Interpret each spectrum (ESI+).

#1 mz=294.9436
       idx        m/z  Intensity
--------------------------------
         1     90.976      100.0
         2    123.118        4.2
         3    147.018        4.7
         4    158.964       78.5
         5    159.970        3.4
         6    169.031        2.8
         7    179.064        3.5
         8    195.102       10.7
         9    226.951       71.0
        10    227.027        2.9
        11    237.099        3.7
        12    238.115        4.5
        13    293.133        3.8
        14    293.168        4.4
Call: Likely inorganic or metal-containing ion. Confidence 0.80. tR 10.3 min.

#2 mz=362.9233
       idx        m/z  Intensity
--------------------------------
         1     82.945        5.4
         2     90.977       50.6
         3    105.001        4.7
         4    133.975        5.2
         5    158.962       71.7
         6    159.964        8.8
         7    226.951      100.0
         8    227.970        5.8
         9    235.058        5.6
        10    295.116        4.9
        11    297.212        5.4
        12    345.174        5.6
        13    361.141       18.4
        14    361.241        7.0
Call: Likely inorganic or metal-containing ion. Confidence 0.80. tR 9.9 min.

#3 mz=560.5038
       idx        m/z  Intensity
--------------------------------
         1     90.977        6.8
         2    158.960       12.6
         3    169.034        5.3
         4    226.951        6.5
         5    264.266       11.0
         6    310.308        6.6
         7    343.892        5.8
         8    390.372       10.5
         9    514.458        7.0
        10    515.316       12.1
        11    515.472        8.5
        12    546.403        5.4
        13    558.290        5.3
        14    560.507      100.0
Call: Best ion formula, uncertain: C36H66NO3+. This scan alone may not settle the call. tR 9.8 min.

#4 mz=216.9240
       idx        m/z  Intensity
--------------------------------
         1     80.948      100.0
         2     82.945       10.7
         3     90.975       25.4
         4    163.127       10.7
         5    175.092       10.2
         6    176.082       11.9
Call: Likely salt cluster ion: C2O2ClF3Na3+. This scan alone may not settle the call. Confidence 0.93. tR 10.2 min.

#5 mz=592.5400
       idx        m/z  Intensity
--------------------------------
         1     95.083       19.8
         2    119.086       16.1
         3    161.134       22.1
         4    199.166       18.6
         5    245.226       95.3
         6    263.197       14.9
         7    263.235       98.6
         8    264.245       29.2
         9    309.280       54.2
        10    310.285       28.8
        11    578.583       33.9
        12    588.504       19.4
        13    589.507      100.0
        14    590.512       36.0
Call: Fragments with one fitting formula: 161.134 C12H17+, 119.086 C9H11+. tR 9.8 min.

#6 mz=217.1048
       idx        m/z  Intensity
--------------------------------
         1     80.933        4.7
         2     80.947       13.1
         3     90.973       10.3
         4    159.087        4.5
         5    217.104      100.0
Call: Likely inorganic or metal-containing ion. This scan alone may not settle the call. Confidence 0.63. tR 9.5 min.

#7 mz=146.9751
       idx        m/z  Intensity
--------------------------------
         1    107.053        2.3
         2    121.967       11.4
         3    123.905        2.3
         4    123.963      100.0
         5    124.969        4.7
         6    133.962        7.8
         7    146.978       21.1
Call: Likely inorganic or metal-containing ion. Confidence 0.80. tR 10.0 min.

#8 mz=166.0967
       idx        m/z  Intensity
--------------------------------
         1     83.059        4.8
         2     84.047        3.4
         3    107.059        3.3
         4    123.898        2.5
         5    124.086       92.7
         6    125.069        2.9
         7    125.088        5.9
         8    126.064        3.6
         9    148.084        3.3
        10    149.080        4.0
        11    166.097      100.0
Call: Precursor loses C2H2O to 124.086. C8H12N3O+; most likely C8H11N3O as [M+H]+. No structure assigned. This scan alone may not settle the call. Confidence 0.81. tR 9.7 min.

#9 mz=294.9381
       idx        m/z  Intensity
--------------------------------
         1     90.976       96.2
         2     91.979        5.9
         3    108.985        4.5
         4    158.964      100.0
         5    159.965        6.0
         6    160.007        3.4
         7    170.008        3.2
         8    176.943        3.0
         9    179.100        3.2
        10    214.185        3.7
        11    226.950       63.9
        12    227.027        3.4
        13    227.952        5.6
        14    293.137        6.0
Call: Likely inorganic or metal-containing ion. Confidence 0.80. tR 10.3 min.

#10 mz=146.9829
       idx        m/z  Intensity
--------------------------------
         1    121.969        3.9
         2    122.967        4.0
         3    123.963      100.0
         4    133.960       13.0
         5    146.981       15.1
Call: Likely inorganic or metal-containing ion. Confidence 0.80. tR 9.9 min.

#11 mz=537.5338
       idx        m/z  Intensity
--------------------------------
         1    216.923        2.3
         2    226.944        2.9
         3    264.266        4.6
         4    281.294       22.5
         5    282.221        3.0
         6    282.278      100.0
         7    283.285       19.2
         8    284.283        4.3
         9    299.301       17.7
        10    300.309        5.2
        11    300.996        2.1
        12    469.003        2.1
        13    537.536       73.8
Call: [M+H]+ of C34H68N2O2; a weak lead is N-[2-(hexadecanoylamino)ethyl]hexadecanamide, CCCCCCCCCCCCCCCC(=O)NCCNC(=O)CCCCCCCCCCCCCCC or something close to it. This scan alone may not settle the call. Confidence 0.69. tR 10.4 min.
Possible structures for C34H68N2O2 [M+H]+ (probability): N-[2-(hexadecanoylamino)ethyl]hexadecanamide, CCCCCCCCCCCCCCCC(=O)NCCNC(=O)CCCCCCCCCCCCCCC 69%; none of these 31%

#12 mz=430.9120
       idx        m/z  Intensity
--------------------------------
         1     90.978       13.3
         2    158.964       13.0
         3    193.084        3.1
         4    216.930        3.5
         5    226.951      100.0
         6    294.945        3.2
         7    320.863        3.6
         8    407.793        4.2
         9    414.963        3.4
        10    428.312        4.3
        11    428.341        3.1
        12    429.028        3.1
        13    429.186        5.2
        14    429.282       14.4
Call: Likely inorganic or metal-containing ion. Confidence 0.80. tR 9.9 min.

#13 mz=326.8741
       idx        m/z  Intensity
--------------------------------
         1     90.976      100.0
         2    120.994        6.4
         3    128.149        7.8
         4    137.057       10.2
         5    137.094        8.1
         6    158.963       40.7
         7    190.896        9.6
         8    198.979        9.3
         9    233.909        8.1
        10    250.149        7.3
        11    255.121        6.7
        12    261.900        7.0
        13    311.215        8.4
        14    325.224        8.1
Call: Likely inorganic or metal-containing ion. This scan alone may not settle the call. Confidence 0.72. tR 10.1 min.

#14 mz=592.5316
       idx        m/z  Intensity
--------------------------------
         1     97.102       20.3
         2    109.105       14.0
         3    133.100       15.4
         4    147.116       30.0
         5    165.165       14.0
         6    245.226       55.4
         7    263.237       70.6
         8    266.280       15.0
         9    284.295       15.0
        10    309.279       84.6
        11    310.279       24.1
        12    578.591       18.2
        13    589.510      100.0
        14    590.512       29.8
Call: Best ion formula, uncertain: C37H70NO4+. Confidence 0.73. tR 9.7 min.

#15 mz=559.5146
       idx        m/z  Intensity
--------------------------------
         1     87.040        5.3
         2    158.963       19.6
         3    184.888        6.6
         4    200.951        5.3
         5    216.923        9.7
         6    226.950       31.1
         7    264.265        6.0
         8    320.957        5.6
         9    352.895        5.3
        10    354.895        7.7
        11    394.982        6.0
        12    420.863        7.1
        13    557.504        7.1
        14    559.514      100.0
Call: Best ion formula, uncertain: C34H68N2NaO2+. Another ion of the same compound would help confirm this. tR 10.3 min.

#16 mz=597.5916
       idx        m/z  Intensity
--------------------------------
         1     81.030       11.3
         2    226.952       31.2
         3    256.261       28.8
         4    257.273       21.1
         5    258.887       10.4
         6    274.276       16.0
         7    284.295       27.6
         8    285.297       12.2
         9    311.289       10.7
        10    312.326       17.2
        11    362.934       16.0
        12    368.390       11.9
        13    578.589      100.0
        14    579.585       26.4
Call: Best ion formula, uncertain: C37H77N2O3+. tR 9.8 min.

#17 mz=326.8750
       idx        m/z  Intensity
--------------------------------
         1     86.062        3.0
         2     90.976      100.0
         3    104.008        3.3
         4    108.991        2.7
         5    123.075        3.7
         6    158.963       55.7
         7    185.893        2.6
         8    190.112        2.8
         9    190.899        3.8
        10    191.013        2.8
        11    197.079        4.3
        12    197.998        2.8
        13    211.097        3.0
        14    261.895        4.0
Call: Likely salt cluster ion: C2H6O6Cl2Na4K+. Confidence 0.97. tR 9.5 min.

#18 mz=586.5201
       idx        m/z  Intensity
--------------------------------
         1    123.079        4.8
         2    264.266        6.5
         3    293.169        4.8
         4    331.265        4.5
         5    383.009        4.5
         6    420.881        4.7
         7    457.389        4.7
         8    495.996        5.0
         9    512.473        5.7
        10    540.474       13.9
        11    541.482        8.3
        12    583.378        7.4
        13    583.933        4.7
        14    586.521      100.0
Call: Best ion formula, uncertain: C38H68NO3+. tR 9.9 min.

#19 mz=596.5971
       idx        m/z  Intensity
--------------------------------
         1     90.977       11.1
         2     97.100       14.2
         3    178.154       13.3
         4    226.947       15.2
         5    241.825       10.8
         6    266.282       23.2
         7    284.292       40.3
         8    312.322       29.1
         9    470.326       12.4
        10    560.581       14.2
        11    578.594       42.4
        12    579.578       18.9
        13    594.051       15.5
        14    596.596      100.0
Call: The ion is C38H78NO3+. This scan alone may not settle the call. tR 9.7 min.

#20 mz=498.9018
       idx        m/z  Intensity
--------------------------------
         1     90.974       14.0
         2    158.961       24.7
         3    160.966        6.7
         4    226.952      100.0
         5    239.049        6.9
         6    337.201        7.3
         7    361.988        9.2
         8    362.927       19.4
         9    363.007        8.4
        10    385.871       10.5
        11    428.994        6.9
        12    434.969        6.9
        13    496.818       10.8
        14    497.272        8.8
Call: Likely inorganic or metal-containing ion. This scan alone may not settle the call. Confidence 0.63. tR 10.2 min.

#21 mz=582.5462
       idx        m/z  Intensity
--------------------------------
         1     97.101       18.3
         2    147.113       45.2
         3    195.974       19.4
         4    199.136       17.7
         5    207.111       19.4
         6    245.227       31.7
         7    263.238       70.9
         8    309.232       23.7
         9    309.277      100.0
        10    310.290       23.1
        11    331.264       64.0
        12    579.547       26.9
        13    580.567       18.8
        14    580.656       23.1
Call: C36H72NO4+; most likely C36H68O4 as [M+NH4]+. No structure assigned. Much of the strong signal is not assigned to this ion. tR 9.7 min.

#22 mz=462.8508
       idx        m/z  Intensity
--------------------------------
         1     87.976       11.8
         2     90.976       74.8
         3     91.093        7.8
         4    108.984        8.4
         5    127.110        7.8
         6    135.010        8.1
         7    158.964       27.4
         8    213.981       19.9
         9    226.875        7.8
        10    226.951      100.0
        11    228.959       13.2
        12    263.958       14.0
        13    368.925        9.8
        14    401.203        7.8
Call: Likely inorganic or metal-containing ion. This scan alone may not settle the call. Confidence 0.62. tR 10.3 min.

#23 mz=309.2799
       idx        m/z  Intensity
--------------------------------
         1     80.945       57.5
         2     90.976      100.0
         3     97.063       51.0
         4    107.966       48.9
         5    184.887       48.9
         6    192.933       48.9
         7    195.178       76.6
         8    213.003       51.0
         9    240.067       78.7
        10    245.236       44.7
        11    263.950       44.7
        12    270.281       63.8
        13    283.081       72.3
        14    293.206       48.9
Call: Best ion formula, uncertain: C20H37O2+. This scan alone may not settle the call. tR 9.6 min.

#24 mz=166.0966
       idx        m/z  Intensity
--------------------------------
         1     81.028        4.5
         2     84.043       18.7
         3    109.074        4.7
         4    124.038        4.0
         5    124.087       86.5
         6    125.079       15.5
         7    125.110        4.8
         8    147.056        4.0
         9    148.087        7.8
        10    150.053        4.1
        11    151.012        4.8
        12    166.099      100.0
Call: C8H12N3O+; most likely C8H11N3O as [M+H]+. No structure assigned. This scan alone may not settle the call. Confidence 0.73. tR 10.5 min.
Possible structures for C8H11N3O [M+H]+ (probability): N-(2,5-dimethylpyrimidin-4-yl)acetamide, CC(=O)Nc1nc(C)ncc1C (in silico) 6%; N-(2,6-dimethylpyrimidin-4-yl)acetamide, CC(=O)Nc1cc(C)nc(C)n1 (in silico) 4%; N-(4,6-dimethylpyrimidin-2-yl)acetamide, CC(=O)Nc1nc(C)cc(C)n1 4%; none of these 86%

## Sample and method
MS platform: impact
Method: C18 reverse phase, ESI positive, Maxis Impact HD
Run type: blank
Dataset: Malawi Legume Study
